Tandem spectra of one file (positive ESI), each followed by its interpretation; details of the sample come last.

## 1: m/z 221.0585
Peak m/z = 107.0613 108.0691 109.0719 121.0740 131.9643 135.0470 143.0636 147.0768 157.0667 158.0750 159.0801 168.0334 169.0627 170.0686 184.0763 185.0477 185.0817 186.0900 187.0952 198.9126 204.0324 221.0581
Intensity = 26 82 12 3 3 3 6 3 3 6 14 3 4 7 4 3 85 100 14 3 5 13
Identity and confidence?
Ion C10H10ClN4+, likely [M+H]+ of C10H9ClN4; structure open. This scan alone may not settle the call. Observed at 0.6 min.
Structure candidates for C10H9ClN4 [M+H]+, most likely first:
- 4-N-(6-chloropyridazin-3-yl)benzene-1,4-diamine, Nc1ccc(Nc2ccc(Cl)nn2)cc1 (26%)
- 4-N-(5-chloropyrimidin-2-yl)benzene-1,4-diamine, Nc1ccc(Nc2ncc(Cl)cn2)cc1 (4%)
- Nc1ccc(Nc2nccc(Cl)n2)cc1 (in silico) (3%)
- other (67%)
Peak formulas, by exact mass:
- 107.0613: C6H7N2+
- 185.0817: C10H9N4+ loss of HCl
- 204.0324: C10H7ClN3+ loss of NH3
- 221.0581: C10H10ClN4+ precursor

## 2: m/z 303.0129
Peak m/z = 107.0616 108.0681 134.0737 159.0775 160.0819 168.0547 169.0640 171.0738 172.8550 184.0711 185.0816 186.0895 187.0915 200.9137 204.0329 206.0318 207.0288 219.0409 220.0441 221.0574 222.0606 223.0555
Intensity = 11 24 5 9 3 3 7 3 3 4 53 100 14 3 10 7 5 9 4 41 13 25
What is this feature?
Precursor loses SO3 to 223.0555. Ranked ion formulas (unconfirmed): C10H12ClN4OS2+ 0.08. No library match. Observed at 0.6 min.

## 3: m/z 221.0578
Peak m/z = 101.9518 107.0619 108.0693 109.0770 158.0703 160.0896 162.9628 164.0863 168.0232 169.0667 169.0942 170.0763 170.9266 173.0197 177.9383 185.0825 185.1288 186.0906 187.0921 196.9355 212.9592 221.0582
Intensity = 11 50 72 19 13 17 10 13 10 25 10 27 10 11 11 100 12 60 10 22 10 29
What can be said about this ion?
Tentative composition C10H10ClN4+. Observed at 1.2 min.
Structure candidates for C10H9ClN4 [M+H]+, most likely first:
- Cc1cc2cc3n(c2nn1)N=C(Cl)CC3 (21%)
- other (79%)
Peak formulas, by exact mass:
- 107.0619: C6H7N2+
- 109.0770: C6H9N2+
- 158.0703: C9H8N3+ loss of CH2ClN
- 185.0825: C10H9N4+ loss of HCl
- 221.0582: C10H10ClN4+ precursor

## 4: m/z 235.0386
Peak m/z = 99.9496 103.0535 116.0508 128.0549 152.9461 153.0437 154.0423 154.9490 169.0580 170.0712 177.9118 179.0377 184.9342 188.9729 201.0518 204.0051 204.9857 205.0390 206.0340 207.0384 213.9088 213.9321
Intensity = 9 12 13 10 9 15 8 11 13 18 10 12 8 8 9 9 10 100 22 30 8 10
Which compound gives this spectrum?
Ranked ion formulas (unconfirmed): C10H8ClN4O+ 0.10. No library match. Observed at 2.9 min.

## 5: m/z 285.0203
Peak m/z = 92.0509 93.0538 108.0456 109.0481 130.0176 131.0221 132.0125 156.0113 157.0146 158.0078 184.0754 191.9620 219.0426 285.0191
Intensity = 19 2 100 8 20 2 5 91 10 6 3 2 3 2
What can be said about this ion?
[M+H]+ of C10H9ClN4O2S, probably Sulfachloropyridazine, Nc1ccc(S(=O)(=O)Nc2ccc(Cl)nn2)cc1. Observed at 3.6 min.
Structure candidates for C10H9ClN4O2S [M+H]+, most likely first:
- Sulfachloropyridazine, Nc1ccc(S(=O)(=O)Nc2ccc(Cl)nn2)cc1 (89%)
- Sulfaclozine, Nc1ccc(S(=O)(=O)Nc2cncc(Cl)n2)cc1 (4%)
- other (7%)
Peak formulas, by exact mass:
- 92.0509: C6H6N+ (piece *c1ccc(N)cc1)
- 108.0456: C6H6NO+
- 130.0176: C4H5ClN3+ (piece *Nc1ccc(Cl)nn1)
- 132.0125: C4H6NO2S+
- 156.0113: C6H6NO2S+ (piece *S(=O)(=O)c1ccc(N)cc1)
- 285.0191: C10H10ClN4O2S+ precursor

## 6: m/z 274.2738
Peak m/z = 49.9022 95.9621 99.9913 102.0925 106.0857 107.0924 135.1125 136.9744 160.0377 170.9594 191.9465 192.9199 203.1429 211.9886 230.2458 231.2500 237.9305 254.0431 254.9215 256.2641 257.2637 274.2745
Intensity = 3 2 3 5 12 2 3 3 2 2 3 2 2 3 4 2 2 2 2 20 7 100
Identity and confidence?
Tentative composition C16H36NO2+. Observed at 7.0 min.

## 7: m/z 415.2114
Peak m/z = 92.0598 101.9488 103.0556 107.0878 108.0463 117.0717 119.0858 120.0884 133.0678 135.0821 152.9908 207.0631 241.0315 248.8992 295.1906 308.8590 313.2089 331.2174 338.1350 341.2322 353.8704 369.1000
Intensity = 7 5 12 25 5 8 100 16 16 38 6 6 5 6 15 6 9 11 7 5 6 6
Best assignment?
Ion C24H31O6+, likely [M+H]+ of C24H30O6; structure open. Observed at 8.1 min.
Structure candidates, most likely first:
- COCC(Cc1ccc(OC)c(OC)c1)C(COC)Cc1cc(OC)c2c(c1)OCO2 as [M+H-H2O]+ (15%)
- Dimethyldibenzylidene sorbitol, Cc1ccc(C2OC3COC(c4ccc(C)c(C)c4)OC3C(C(O)CO)O2)cc1C as [M+H]+ (4%)
- other (81%)
Peak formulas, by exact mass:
- 103.0556: C8H7+
- 117.0717: C9H9+
- 119.0858: C9H11+
- 135.0821: C9H11O+
- 207.0631: C11H11O4+
- 295.1906: C17H27O4+

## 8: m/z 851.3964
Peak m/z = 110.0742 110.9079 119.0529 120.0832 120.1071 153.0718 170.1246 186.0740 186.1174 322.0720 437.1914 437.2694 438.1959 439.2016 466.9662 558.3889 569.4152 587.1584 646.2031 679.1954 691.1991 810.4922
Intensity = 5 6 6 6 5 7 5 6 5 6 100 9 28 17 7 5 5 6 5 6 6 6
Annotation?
Tentative composition C48H60NaO12+. This scan alone may not settle the call. Observed at 8.1 min.
Peak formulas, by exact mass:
- 153.0718: C12H9+

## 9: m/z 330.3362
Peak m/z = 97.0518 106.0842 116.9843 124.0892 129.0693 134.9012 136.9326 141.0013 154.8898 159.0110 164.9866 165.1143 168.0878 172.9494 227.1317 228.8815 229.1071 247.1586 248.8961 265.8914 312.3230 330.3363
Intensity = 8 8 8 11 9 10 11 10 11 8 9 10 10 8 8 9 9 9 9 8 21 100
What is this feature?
Tentative composition C20H44NO2+. Observed at 8.9 min.

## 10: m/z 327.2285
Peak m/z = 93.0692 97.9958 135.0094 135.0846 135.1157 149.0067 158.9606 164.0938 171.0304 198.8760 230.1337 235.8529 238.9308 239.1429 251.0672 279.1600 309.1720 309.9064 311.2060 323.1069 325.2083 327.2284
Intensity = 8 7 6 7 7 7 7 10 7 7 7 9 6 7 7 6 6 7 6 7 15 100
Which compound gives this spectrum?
Tentative composition C22H31O2+. This scan alone may not settle the call. Observed at 9.8 min.

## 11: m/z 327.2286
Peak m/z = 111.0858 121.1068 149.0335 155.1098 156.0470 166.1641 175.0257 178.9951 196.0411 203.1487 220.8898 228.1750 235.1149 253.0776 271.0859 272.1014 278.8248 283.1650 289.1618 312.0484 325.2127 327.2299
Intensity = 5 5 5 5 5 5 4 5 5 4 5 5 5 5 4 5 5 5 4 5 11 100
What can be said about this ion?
Tentative composition C20H32NaO2+. This scan alone may not settle the call. Observed at 10.4 min.

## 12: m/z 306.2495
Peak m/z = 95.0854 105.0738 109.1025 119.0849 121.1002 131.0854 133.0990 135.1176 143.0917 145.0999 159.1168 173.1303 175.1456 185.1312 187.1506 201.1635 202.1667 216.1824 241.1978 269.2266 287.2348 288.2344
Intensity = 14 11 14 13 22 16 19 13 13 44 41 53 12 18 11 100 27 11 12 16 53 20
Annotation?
Ion formula C20H33O2+; adduct and structure open. What was isolated is the M+1 isotope of that ion. Observed at 10.4 min.

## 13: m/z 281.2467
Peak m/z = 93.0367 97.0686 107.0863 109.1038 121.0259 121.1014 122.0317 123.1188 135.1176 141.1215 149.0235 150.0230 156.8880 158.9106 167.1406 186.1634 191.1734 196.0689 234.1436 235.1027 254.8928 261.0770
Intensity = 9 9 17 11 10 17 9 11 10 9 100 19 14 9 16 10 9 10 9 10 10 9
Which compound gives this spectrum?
Tentative composition C18H33O2+. Much of the strong signal is not assigned to this ion. Observed at 10.7 min.

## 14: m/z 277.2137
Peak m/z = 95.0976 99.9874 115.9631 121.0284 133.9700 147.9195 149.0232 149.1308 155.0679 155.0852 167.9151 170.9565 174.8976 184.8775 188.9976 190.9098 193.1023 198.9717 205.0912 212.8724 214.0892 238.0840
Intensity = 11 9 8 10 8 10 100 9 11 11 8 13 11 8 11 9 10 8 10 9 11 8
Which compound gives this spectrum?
Tentative composition C18H29O2+. This scan alone may not settle the call. Much of the strong signal is not assigned to this ion. Observed at 11.3 min.

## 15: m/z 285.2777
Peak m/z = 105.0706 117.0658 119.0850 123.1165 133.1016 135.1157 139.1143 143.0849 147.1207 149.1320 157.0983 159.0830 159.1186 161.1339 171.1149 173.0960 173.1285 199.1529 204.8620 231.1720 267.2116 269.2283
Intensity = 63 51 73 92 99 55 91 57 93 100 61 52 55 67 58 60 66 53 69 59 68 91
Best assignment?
Tentative composition C18H37O2+. This scan alone may not settle the call. Much of the strong signal is not assigned to this ion. Observed at 11.5 min.

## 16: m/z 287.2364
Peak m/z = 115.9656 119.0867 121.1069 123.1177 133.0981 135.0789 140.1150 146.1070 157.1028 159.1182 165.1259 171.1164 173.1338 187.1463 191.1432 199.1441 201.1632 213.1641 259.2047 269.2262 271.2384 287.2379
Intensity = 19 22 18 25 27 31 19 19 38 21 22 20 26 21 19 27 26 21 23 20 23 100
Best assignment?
Tentative composition C20H31O+. Observed at 12.3 min.
Structure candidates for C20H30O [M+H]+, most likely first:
- C=CC1(C)CCC2=C(CC(=O)C3C(C)(C)CCCC23C)C1 (16%)
- C=CC1(C)CC(=O)C2=C(CCC3C(C)(C)CCCC23C)C1 (3%)
- other (81%)
Peak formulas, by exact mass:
- 119.0867: C9H11+
- 123.1177: C9H15+
- 135.0789: C9H11O+
- 157.1028: C12H13+
- 159.1182: C12H15+
- 165.1259: C11H17O+
- 171.1164: C13H15+
- 173.1338: C13H17+
- 187.1463: C14H19+
- 191.1432: C13H19O+ loss of C7H12
- 201.1632: C15H21+ loss of C5H10O
- 213.1641: C16H21+ loss of C4H10O
- 259.2047: C18H27O+ loss of C2H4
- 269.2262: C20H29+ loss of H2O
- 287.2379: C20H31O+ precursor

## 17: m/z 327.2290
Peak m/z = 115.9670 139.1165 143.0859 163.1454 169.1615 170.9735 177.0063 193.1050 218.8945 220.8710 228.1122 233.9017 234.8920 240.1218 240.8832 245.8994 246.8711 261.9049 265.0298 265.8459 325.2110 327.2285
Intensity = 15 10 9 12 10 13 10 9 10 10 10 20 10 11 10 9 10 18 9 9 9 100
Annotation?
Tentative composition C20H32NaO2+. This scan alone may not settle the call. Observed at 12.3 min.

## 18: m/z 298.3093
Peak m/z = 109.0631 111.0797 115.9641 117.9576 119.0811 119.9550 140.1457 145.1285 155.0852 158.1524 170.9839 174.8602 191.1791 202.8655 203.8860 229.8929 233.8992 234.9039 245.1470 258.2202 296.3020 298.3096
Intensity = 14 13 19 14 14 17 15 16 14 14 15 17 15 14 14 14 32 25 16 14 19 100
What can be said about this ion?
Tentative composition C19H40NO+. This scan alone may not settle the call. Much of the strong signal is not assigned to this ion. Observed at 12.9 min.

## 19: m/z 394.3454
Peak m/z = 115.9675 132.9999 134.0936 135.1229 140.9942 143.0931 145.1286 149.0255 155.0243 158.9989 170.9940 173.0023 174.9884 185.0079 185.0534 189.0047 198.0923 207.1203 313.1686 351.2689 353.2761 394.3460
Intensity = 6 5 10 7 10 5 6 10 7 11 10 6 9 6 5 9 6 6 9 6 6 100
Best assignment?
Tentative composition C28H44N+. This scan alone may not settle the call. Observed at 13.2 min.

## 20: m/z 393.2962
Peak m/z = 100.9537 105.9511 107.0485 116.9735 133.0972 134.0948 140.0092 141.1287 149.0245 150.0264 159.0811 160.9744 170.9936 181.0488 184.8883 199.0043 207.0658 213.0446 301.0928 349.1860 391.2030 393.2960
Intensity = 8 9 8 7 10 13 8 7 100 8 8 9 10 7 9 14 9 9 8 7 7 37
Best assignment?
Tentative composition C22H42NaO4+. This scan alone may not settle the call. Observed at 13.4 min.

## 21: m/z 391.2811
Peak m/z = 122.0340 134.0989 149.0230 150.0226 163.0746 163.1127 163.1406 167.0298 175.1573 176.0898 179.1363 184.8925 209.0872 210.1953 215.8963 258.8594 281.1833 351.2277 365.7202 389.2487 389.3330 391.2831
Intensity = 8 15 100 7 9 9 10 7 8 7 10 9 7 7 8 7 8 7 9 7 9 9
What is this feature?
Tentative composition C24H39O4+. Observed at 13.6 min.
Peak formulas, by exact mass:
- 149.0230: C8H5O3+
- 163.0746: C10H11O2+
- 163.1127: C11H15O+
- 391.2831: C24H39O4+ precursor

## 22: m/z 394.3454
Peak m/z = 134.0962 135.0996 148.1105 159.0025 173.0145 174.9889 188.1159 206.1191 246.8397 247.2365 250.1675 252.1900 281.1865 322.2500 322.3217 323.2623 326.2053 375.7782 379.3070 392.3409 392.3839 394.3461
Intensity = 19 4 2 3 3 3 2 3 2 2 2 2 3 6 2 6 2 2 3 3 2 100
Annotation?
Ranked ion formulas (unconfirmed): C28H44N+ 0.30. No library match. Observed at 13.7 min.

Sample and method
Species: Homo sapiens
Acquired on: maXis
Sample: blank injection
Study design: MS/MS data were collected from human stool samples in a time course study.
Method: maXis instrument, MS/MS
Material: stool
Title: Human Stool Study from Human Stool
Accession: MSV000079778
